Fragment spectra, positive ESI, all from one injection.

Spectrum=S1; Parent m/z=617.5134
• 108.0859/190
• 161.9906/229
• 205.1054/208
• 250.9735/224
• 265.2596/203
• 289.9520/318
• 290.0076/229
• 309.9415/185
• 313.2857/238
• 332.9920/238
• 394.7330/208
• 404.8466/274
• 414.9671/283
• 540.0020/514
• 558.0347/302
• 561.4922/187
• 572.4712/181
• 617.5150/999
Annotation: Best ion formula, uncertain: C39H69O5+. This scan alone may not settle the call. Much of the strong signal is not assigned to this ion. RT = 9.2 min

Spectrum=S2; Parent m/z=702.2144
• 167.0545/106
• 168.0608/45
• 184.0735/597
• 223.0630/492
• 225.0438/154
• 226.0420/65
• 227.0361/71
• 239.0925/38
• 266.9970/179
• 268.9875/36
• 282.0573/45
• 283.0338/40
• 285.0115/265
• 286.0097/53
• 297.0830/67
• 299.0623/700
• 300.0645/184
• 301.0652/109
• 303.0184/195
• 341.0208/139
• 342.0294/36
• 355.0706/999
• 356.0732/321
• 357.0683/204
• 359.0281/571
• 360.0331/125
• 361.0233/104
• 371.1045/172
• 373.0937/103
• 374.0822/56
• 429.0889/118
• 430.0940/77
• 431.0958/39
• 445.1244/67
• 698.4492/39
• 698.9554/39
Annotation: Reads as siloxane background ion. RT = 9.5 min

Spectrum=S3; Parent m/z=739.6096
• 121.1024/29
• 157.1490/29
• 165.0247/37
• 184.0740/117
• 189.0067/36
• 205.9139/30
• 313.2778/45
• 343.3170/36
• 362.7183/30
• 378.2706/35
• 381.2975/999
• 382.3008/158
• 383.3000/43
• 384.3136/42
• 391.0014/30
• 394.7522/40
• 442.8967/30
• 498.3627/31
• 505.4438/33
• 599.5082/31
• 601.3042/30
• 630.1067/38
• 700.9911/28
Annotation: Ion formula C42H84NaO8+; adduct and structure open. This scan alone may not settle the call. RT = 8.6 min.
Annotated peaks: 184.0740: C9H12O4+•; 381.2975: C21H42NaO4+

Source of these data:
Source: Homo sapiens
Instrument: maXis
Method: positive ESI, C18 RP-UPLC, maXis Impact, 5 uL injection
Extract: methanol-water (4:1)
Material: breast milk
Clinical group: healthy
